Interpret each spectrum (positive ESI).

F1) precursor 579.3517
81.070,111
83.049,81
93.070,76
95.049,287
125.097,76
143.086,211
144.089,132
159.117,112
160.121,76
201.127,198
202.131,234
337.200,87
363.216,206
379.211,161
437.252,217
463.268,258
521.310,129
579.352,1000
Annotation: Fragments with one fitting formula: 159.117 C12H15+, 143.086 C11H11+, 125.097 C8H13O+, 95.049 C6H7O+, 93.070 C7H9+, 83.049 C5H7O+, 81.070 C6H9+. RT 245 s.

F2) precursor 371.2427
55.055,382 (C4H7+)
67.055,631 (C5H7+)
69.070,133 (C5H9+)
79.055,245 (C6H7+)
81.070,323 (C6H9+)
83.049,117 (C5H7O+)
83.086,341 (C6H11+)
93.070,139 (C7H9+)
95.086,251 (C7H11+)
97.101,488 (C7H13+)
107.086,273 (C8H11+)
109.101,1000 (C8H13+)
119.085,142 (C9H11+)
125.096,485 (C8H13O+)
155.107,135 (C9H15O2+)
173.118,236 (C9H17O3+)
199.133,147 (C11H19O3+)
371.243,388 (C20H35O6+ precursor)
Annotation: C20H35O6+; most likely C20H34O6 as [M+H]+. No structure assigned. A better scan would help confirm this. RT 246 s.

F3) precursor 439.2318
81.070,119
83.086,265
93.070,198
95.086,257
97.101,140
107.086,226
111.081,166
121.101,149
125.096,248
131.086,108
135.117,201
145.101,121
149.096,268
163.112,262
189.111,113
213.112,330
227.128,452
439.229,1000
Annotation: Fragments with one fitting formula: 163.112 C11H15O+, 149.096 C10H13O+, 145.101 C11H13+, 135.117 C10H15+, 131.086 C10H11+, 125.096 C8H13O+, 121.101 C9H13+, 111.081 C7H11O+, 107.086 C8H11+, 97.101 C7H13+, 95.086 C7H11+, 93.070 C7H9+, 83.086 C6H11+, 81.070 C6H9+. Candidate ion formulas, none certain: C23H35O8+ (96% of fragment height). RT 246 s.

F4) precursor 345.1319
81.070,76 (C6H9+)
93.070,95 (C7H9+)
95.086,149 (C7H11+)
105.070,68 (C8H9+)
107.085,126 (C8H11+)
109.065,72 (C7H9O+)
109.101,89 (C8H13+)
121.101,89 (C9H13+)
133.101,139 (C10H13+)
135.081,79 (C9H11O+)
145.101,66 (C11H13+)
147.117,84 (C11H15+)
149.060,162 (C9H9O2+)
159.117,74 (C12H15+)
175.112,66 (C12H15O+)
179.070,159 (C10H11O3+)
313.108,70
345.131,1000 (C17H22NaO6+ precursor)
Annotation: Tentative composition C17H22NaO6+. Another ion of the same compound would help confirm this. RT 246 s.

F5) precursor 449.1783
83.049,13 (C5H7O+)
93.070,19 (C7H9+)
99.044,21 (C5H7O2+)
107.086,16 (C8H11+)
109.065,16 (C7H9O+)
123.080,19 (C8H11O+)
125.096,16 (C8H13O+)
165.091,18 (C10H13O2+)
191.104,25 (C10H16NaO2+)
193.121,41 (C10H18NaO2+)
207.100,17 (C10H16NaO3+)
233.079,21 (C11H14NaO4+)
233.116,16 (C12H18NaO3+)
249.110,18 (C12H18NaO4+)
307.152,19 (C15H24NaO5+)
333.095,159 (C15H18NaO7+)
431.241,13
449.179,1000 (C21H30NaO9+ precursor)
Annotation: Tentative composition C21H30NaO9+. A better scan would help confirm this. RT 247 s.

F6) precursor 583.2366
79.055,170 (C6H7+)
81.070,178 (C6H9+)
95.049,589 (C6H7O+)
117.070,284 (C9H9+)
121.065,157 (C8H9O+)
123.042,168 (C5H8NaO2+)
131.086,261 (C10H11+)
143.086,1000 (C11H11+)
157.101,151 (C12H13+)
159.117,267 (C12H15+)
183.117,195 (C14H15+)
201.128,507 (C14H17O+)
283.131,136 (C16H20NaO3+)
343.151,204 (C18H24NaO5+)
403.173,304 (C20H28NaO7+)
463.195,408 (C22H32NaO9+)
523.216,616 (C24H36NaO11+)
583.234,735 (C26H40NaO13+ precursor)
Annotation: Tentative composition C26H40NaO13+. RT 247 s.

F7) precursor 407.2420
71.050,83 (C4H7O+)
81.070,79 (C6H9+)
93.070,83 (C7H9+)
95.086,120 (C7H11+)
99.044,130 (C5H7O2+)
107.086,126 (C8H11+)
109.065,88 (C7H9O+)
109.101,83 (C8H13+)
123.081,125 (C8H11O+)
125.096,131 (C8H13O+)
127.112,107 (C8H15O+)
133.102,76 (C10H13+)
135.080,117 (C9H11O+)
149.096,112 (C10H13O+)
211.095,117 (C9H16NaO4+)
251.126,190 (C12H20NaO4+)
333.204,556 (C18H30NaO4+)
407.241,1000 (C21H36NaO6+ precursor)
Annotation: Tentative composition C21H36NaO6+. A better scan would help confirm this. RT 247 s.

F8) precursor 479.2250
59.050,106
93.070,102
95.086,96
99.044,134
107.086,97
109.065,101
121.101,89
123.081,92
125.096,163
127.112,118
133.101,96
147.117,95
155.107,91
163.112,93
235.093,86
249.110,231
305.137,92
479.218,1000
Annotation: Fragments with one fitting formula: 163.112 C11H15O+, 155.107 C9H15O2+, 147.117 C11H15+, 133.101 C10H13+, 127.112 C8H15O+, 125.096 C8H13O+, 123.081 C8H11O+, 121.101 C9H13+, 109.065 C7H9O+, 107.086 C8H11+, 99.044 C5H7O2+, 95.086 C7H11+, 93.070 C7H9+, 59.050 C3H7O+. Candidate ion formulas, none certain: C23H36NaO9+ (100% of fragment height). RT 247 s.

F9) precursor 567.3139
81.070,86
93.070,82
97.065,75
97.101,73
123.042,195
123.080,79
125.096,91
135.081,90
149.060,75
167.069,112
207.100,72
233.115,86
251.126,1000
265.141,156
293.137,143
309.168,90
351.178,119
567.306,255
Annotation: Fragments with one fitting formula: 135.081 C9H11O+, 125.096 C8H13O+, 123.080 C8H11O+, 97.101 C7H13+, 97.065 C6H9O+, 93.070 C7H9+, 81.070 C6H9+. Candidate ion formulas, none certain: C28H48NaO10+ (100% of fragment height). RT 248 s.

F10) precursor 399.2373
55.055,228 (C4H7+)
67.055,537 (C5H7+)
81.070,365 (C6H9+)
83.086,701 (C6H11+)
93.070,207 (C7H9+)
95.086,272 (C7H11+)
97.101,630 (C7H13+)
99.044,207 (C5H7O2+)
107.086,259 (C8H11+)
109.101,1000 (C8H13+)
111.081,405 (C7H11O+)
123.117,464 (C9H15+)
125.096,724 (C8H13O+)
133.101,205 (C10H13+)
175.097,270 (C8H15O4+)
187.133,207 (C10H19O3+)
189.112,438 (C9H17O4+)
399.236,682 (C21H35O7+ precursor)
Annotation: C21H35O7+; most likely C21H34O7 as [M+H]+. No structure assigned. A better scan would help confirm this. RT 249 s.

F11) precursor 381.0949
71.050,61 (C4H7O+)
81.070,58 (C6H9+)
93.070,75 (C7H9+)
95.049,94 (C6H7O+)
95.086,80 (C7H11+)
99.044,82 (C5H7O2+)
107.086,72 (C8H11+)
109.065,56 (C7H9O+)
109.101,57 (C8H13+)
111.081,68 (C7H11O+)
119.086,51 (C9H11+)
123.081,88 (C8H11O+)
125.096,62 (C8H13O+)
127.112,63
193.122,53
209.118,59
233.079,1000 (C11H14NaO4+)
381.095,851 (C19H18NaO7+ precursor)
Annotation: C19H18NaO7+; most likely C19H18O7 as [M+Na]+. No structure assigned. A better scan would help confirm this. RT 249 s.

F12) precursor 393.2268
71.050,172 (C4H7O+)
93.070,213 (C7H9+)
95.086,181 (C7H11+)
99.044,273 (C5H7O2+)
107.086,222 (C8H11+)
109.065,253 (C7H9O+)
109.101,176 (C8H13+)
121.101,174 (C9H13+)
123.081,272 (C8H11O+)
125.096,354 (C8H13O+)
127.112,303 (C8H15O+)
149.096,198 (C10H13O+)
163.112,202 (C11H15O+)
189.127,172 (C13H17O+)
205.123,281 (C13H17O2+)
223.132,163 (C13H19O3+)
375.254,169
393.224,1000 (C20H34NaO6+ precursor)
Annotation: C20H34NaO6+; most likely C20H34O6 as [M+Na]+. No structure assigned. RT 250 s.

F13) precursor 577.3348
81.070,71 (C6H9+)
83.049,72 (C5H7O+)
93.070,95 (C7H9+)
95.049,131 (C6H7O+)
95.086,102 (C7H11+)
97.101,66 (C7H13+)
107.086,110 (C8H11+)
123.080,76 (C8H11O+)
125.096,127 (C8H13O+)
143.086,103 (C11H11+)
159.117,78 (C12H15+)
189.112,75 (C9H17O4+)
201.128,117 (C14H17O+)
335.183,92 (C17H28NaO5+)
361.198,88 (C19H30NaO5+)
461.252,179 (C24H38NaO7+)
519.293,91 (C27H44NaO8+)
577.335,1000 (C30H50NaO9+ precursor)
Annotation: Tentative composition C30H50NaO9+. Another ion of the same compound would help confirm this. RT 250 s.

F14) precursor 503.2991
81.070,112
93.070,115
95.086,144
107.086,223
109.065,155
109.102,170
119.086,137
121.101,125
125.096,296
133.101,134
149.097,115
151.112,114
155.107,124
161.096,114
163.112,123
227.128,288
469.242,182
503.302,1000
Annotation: Fragments with one fitting formula: 163.112 C11H15O+, 155.107 C9H15O2+, 151.112 C10H15O+, 149.097 C10H13O+, 133.101 C10H13+, 125.096 C8H13O+, 121.101 C9H13+, 119.086 C9H11+, 109.102 C8H13+, 109.065 C7H9O+, 107.086 C8H11+, 95.086 C7H11+, 93.070 C7H9+, 81.070 C6H9+. Candidate ion formulas, none certain: C29H43O7+ (94% of fragment height). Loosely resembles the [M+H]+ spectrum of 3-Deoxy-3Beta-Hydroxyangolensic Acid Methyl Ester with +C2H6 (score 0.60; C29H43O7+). RT 251 s.

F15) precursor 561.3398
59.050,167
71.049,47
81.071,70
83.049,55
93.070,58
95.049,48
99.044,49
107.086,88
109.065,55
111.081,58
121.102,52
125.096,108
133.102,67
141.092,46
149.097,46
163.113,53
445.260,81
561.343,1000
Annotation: Fragments with one fitting formula: 141.092 C8H13O2+, 133.102 C10H13+, 125.096 C8H13O+, 121.102 C9H13+, 111.081 C7H11O+, 109.065 C7H9O+, 107.086 C8H11+, 99.044 C5H7O2+, 95.049 C6H7O+, 93.070 C7H9+, 83.049 C5H7O+, 81.071 C6H9+, 71.049 C4H7O+, 59.050 C3H7O+. RT 253 s.

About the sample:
Organism: Homo sapiens
Acquired on: Q Exactive
Method: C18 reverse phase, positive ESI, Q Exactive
Extract: methanol-water (4:1)
Time: day 25
Clinical group: Staphylococcus aureus device infection
Treatment: bacteriophage therapy with antibiotics
Material: saliva swab
Dataset: Bacteriophage
MassIVE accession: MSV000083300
